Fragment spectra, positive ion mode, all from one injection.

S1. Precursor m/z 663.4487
m/z 130.1430 [2%]; 161.1620 [2%]; 177.0079 [2%]; 238.2628 [2%]; 272.2890 [2%]; 357.2489 [2%]; 383.1363 [15%] C22H24O4P+; 439.1995 [61%] C26H32O4P+; 457.4775 [2%]; 495.2613 [100%] C30H40O4P+; 524.0204 [2%]; 551.3253 [16%] C34H48O4P+; 558.4211 [2%]
-> [M+H]+ of C42H63O4P; probably Tris(2,4-di-tert-butylphenyl)phosphate, CC(C)(C)c1ccc(OP(=O)(Oc2ccc(C(C)(C)C)cc2C(C)(C)C)Oc2ccc(C(C)(C)C)cc2C(C)(C)C)c(C(C)(C)C)c1 or a near isomer. Likely class: Organic phosphoric acids and derivatives. Eluted at 88.1 min.
Possible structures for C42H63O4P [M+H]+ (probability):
  Tris(2,4-di-tert-butylphenyl)phosphate, CC(C)(C)c1ccc(OP(=O)(Oc2ccc(C(C)(C)C)cc2C(C)(C)C)Oc2ccc(C(C)(C)C)cc2C(C)(C)C)c(C(C)(C)C)c1, p=43%
  tris(3,5-ditert-butylphenyl) phosphate, CC(C)(C)c1cc(OP(=O)(Oc2cc(C(C)(C)C)cc(C(C)(C)C)c2)Oc2cc(C(C)(C)C)cc(C(C)(C)C)c2)cc(C(C)(C)C)c1, p=3%
  none of these, p=54%

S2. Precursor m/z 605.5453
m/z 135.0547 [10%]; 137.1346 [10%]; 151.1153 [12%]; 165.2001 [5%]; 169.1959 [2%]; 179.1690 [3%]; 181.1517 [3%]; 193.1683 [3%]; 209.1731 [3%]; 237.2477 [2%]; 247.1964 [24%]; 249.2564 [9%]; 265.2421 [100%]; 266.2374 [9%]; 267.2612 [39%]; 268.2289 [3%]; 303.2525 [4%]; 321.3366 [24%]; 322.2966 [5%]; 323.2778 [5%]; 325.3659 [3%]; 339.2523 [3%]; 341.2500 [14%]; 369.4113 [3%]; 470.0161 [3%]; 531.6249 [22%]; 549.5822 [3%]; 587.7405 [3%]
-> Tentative composition C39H73O4+. This scan alone may not settle the call. Eluted at 88.4 min.

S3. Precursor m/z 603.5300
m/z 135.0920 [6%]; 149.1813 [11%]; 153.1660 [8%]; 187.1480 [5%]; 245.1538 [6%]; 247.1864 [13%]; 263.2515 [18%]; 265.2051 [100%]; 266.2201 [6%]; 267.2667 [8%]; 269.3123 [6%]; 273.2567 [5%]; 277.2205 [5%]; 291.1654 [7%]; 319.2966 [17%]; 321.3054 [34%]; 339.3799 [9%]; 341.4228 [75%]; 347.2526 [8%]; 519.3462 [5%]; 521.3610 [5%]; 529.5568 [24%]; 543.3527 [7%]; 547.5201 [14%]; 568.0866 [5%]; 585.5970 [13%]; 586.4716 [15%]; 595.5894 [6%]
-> Tentative composition C39H71O4+. Much of the strong signal is not assigned to this ion. Eluted at 88.6 min.

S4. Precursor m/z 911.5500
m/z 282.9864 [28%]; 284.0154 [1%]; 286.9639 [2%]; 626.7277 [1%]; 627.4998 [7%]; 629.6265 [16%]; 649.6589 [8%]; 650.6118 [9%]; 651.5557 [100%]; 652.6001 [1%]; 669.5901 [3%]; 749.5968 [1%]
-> Tentative composition C49H82O13P+. What was isolated is the M+2 isotope of that ion. Eluted at 88.7 min.

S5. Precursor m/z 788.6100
m/z 184.0424 [100%]; 185.0712 [5%]; 334.2936 [1%]; 392.4659 [1%]; 475.2344 [1%]; 504.4750 [5%] C33H62NO2+; 522.4470 [2%]; 524.5571 [1%]; 531.4630 [2%]; 545.3962 [1%]; 603.5592 [54%]; 607.5820 [2%]; 647.7579 [2%]; 652.1181 [1%]; 664.6947 [1%]; 666.2779 [1%]; 688.6456 [1%]; 729.5394 [13%] C41H78O8P+ (loss of C3H9N); 730.5751 [2%]; 745.5927 [3%]; 770.6451 [3%]; 771.6476 [5%]
-> Tentative composition C44H87NO8P+. This scan alone may not settle the call. Eluted at 88.8 min.

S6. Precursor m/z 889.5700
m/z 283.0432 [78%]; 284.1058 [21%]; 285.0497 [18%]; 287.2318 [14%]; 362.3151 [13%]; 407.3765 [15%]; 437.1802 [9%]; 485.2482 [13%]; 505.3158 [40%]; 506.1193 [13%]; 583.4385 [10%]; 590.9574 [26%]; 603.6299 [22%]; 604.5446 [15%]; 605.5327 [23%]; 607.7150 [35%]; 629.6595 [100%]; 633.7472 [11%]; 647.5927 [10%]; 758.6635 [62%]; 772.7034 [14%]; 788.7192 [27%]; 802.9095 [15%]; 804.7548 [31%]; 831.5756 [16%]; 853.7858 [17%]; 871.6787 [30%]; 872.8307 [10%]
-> Tentative composition C47H86O13P+. Another ion of the same compound would help confirm this. Eluted at 88.9 min.

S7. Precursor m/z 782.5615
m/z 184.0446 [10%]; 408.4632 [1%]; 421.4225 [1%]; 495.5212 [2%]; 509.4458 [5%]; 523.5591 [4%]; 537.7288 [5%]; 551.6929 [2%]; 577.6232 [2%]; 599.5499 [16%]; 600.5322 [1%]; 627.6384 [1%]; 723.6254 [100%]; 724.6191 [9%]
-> Composition C42H82NNaO8P+; not identified further. This scan alone may not settle the call. Much of the strong signal is not assigned to this ion. Eluted at 88.9 min.

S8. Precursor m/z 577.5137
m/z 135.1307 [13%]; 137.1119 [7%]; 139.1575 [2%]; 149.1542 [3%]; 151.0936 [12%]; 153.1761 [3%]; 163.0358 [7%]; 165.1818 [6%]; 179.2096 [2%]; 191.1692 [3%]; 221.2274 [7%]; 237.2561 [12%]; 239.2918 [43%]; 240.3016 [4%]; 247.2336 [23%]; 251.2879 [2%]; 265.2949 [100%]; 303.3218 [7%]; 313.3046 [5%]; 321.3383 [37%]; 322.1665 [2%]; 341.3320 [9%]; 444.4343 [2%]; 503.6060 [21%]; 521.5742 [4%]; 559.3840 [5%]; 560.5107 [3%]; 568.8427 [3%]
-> Composition C37H69O4+; not identified further. This scan alone may not settle the call. Eluted at 89.0 min.

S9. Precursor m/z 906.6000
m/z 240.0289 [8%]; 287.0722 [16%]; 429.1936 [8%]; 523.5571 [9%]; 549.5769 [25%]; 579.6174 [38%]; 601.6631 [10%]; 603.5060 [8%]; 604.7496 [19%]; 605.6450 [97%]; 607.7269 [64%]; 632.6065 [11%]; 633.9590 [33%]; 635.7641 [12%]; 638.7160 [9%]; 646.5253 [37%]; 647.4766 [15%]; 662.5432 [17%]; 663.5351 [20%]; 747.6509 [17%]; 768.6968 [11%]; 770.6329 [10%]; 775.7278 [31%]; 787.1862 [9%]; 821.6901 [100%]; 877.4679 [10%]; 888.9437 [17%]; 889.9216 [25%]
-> Tentative composition C47H89NO13P+. Another ion of the same compound would help confirm this. Eluted at 89.1 min.

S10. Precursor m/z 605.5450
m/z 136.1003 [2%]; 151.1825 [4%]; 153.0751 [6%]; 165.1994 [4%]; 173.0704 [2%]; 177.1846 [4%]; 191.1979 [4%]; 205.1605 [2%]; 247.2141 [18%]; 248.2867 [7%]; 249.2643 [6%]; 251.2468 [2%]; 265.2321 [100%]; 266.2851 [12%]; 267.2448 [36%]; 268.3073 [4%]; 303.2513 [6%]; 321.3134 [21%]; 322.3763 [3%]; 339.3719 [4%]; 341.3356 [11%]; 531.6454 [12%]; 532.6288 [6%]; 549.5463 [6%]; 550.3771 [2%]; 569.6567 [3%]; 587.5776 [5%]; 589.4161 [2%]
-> Tentative composition C39H73O4+. Eluted at 89.5 min.

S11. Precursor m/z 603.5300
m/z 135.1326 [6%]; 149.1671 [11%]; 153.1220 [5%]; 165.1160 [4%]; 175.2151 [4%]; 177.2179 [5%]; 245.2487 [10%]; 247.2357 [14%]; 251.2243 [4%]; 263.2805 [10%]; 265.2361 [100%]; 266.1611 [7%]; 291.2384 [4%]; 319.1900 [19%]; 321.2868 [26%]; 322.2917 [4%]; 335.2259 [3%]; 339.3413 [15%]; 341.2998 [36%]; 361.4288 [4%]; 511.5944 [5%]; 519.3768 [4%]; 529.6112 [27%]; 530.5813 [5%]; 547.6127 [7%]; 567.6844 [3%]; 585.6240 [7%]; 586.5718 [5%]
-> Tentative composition C39H71O4+. Eluted at 89.8 min.

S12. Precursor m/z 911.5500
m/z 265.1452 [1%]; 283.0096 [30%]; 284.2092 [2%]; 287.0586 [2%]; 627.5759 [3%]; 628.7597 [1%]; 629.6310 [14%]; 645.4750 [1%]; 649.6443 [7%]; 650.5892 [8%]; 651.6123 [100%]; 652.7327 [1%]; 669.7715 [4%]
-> Tentative composition C49H82O13P+. What was isolated is the M+2 isotope of that ion. Eluted at 89.8 min.

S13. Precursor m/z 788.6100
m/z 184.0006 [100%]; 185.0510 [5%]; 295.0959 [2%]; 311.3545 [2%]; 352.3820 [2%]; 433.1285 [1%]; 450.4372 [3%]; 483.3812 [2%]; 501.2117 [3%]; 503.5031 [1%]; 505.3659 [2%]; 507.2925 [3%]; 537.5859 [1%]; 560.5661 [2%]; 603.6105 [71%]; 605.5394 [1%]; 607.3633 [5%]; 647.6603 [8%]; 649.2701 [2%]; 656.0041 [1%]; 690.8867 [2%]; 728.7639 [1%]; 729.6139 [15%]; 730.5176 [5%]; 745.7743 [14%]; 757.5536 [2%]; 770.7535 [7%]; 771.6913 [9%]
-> Tentative composition C44H87NO8P+. Eluted at 89.9 min.

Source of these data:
Organism or sample type: Homo sapiens
Mass spectrometer: LTQ Orbitrap Velos
Preparation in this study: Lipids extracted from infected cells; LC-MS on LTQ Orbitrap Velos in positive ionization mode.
Treatment: icSARS-CoV infection
Material: cells
Strain: 2B4
Method: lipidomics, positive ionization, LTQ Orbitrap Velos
Dose: MOI 5
Time: 24 h post-infection
Dataset: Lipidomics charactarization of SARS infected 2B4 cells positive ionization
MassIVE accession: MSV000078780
